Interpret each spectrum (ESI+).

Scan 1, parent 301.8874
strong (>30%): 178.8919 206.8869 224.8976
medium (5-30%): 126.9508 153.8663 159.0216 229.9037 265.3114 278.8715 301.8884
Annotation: Likely inorganic or metal-containing ion. It comes off at 437 s. Energy setting: 35.

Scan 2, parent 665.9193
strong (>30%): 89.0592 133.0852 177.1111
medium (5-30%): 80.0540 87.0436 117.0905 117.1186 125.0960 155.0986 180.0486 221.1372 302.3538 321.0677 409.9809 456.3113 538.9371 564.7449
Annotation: No formula scored well. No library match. The spectrum may be mixed. It comes off at 437 s. Energy setting: 35.

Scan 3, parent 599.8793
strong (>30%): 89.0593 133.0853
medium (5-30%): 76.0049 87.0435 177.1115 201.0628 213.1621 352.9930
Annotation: No formula scored well. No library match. The spectrum may be mixed. It comes off at 439 s. Energy setting: 35.

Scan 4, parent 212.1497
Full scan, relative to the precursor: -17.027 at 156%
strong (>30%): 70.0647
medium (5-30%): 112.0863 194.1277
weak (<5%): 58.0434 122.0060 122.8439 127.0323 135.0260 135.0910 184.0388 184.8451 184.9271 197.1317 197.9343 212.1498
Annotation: C9H18N5O+; most likely C9H17N5O as [M+H]+. No structure assigned. A better scan would help confirm this. It comes off at 439 s. Energy setting: 35.
Assigned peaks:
- 212.1498 C9H18N5O+ (precursor)
- 112.0863 C5H10N3+
- 70.0647 C4H8N+

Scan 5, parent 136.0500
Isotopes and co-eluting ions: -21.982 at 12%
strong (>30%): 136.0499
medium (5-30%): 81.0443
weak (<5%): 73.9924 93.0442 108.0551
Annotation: [M+H]+ of C6H5N3O; best candidate, uncertain: 3,N4-Etheno-cytosine, O=c1[nH]ccc2nccn12. It comes off at 441 s. Energy setting: 35.
Possible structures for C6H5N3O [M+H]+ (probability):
- 0.68 3,N4-Etheno-cytosine, O=c1[nH]ccc2nccn12
- 0.32 not listed
Assigned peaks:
- 136.0499 C6H6N3O+ (precursor)
- 108.0551 C5H6N3+
- 93.0442 C5H5N2+
- 81.0443 C4H5N2+

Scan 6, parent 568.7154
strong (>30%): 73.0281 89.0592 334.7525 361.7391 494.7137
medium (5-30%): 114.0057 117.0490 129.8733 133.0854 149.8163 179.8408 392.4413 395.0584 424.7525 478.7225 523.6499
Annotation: Mass differences fit C2H2O3 to 494.7137. No formula scored well. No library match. The spectrum may be mixed. It comes off at 441 s. Energy setting: 35.

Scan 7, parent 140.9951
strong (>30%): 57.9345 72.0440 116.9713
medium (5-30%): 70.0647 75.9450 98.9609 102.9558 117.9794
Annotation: Likely inorganic or metal-containing ion. The spectrum may be mixed. It comes off at 444 s. Energy setting: 35.

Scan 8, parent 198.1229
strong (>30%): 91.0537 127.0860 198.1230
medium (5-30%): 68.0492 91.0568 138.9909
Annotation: Ion formula probably C9H16N3O2+. It comes off at 446 s. Energy setting: 35.
Assigned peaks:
- 198.1230 C9H16N3O2+ (precursor)
- 127.0860 C6H11N2O+
- 91.0537 C7H7+
- 68.0492 C4H6N+

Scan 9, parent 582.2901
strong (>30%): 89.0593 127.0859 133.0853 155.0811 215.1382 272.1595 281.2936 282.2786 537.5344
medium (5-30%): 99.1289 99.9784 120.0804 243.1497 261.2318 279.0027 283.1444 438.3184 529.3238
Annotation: C30H40N5O7+; most likely C30H39N5O7 as [M+H]+. No structure assigned. The spectrum may be mixed. It comes off at 450 s. Energy setting: 35.
Possible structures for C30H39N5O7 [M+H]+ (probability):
- 0.30 CC(C)C(NC(=O)C1CCCN1C(=O)CNC(=O)C(Cc1ccc(O)cc1)NC(=O)C(N)Cc1ccccc1)C(=O)O
- 0.08 CC(C)C(NC(=O)C1CCCN1C(=O)CNC(=O)C(Cc1ccccc1)NC(=O)C(N)Cc1ccc(O)cc1)C(=O)O (in silico)
- 0.62 not listed
Assigned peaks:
- 272.1595 C12H22N3O4+
- 261.2318 C17H29N2+
- 215.1382 C10H19N2O3+
- 155.0811 C7H11N2O2+
- 127.0859 C6H11N2O+
- 120.0804 C8H10N+
- 99.9784 C3O4+•

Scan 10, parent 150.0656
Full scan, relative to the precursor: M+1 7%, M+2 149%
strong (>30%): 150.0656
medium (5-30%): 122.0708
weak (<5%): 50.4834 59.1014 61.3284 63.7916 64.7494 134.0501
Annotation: Ion formula probably C7H8N3O+. A better scan would help confirm this. It comes off at 455 s. Energy setting: 35.

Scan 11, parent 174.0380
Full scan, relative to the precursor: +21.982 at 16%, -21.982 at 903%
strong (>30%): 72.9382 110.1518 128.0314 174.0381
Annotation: Ion formula C5H5N5NaO+; adduct and structure open. This ion alone may not settle the call. It comes off at 458 s. Energy setting: 35.

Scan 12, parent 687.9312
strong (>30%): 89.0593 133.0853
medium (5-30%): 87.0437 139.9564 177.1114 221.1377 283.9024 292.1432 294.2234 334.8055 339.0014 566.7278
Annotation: No formula scored well. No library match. The spectrum may be mixed. It comes off at 460 s. Energy setting: 35.

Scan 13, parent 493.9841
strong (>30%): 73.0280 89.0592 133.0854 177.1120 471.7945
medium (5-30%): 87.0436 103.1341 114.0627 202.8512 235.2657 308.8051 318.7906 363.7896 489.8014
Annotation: No formula scored well. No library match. The spectrum may be mixed. It comes off at 460 s. Energy setting: 35.

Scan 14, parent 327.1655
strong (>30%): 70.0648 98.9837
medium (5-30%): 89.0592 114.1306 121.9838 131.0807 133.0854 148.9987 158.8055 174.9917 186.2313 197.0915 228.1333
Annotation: No formula scored well. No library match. The spectrum may be mixed. It comes off at 460 s. Energy setting: 35.

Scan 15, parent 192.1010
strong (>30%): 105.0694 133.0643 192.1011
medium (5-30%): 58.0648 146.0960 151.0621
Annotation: Ion formula probably C11H14NO2+. The spectrum may be mixed. It comes off at 466 s. Energy setting: 35.
Assigned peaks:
- 192.1011 C11H14NO2+ (precursor)
- 151.0621 C8H9NO2+•
- 146.0960 C10H12N+
- 133.0643 C9H9O+
- 105.0694 C8H9+
- 58.0648 C3H8N+

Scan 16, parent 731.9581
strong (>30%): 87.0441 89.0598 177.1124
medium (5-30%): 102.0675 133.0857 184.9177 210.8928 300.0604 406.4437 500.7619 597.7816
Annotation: No formula scored well. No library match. The spectrum may be mixed. It comes off at 468 s. Energy setting: 35.

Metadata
Organism: Homo sapiens
Mass spectrometer: Obitrap ID-X Tribrid
Study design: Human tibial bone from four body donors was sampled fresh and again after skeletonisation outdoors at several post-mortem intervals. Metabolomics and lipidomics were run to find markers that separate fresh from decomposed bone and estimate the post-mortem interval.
Material: tibial bone
Decomposition stage: Skeletonised
Time: 219 days post-mortem
Method: HILIC, positive ESI, metabolomics
Clinical group: deceased body donor
Data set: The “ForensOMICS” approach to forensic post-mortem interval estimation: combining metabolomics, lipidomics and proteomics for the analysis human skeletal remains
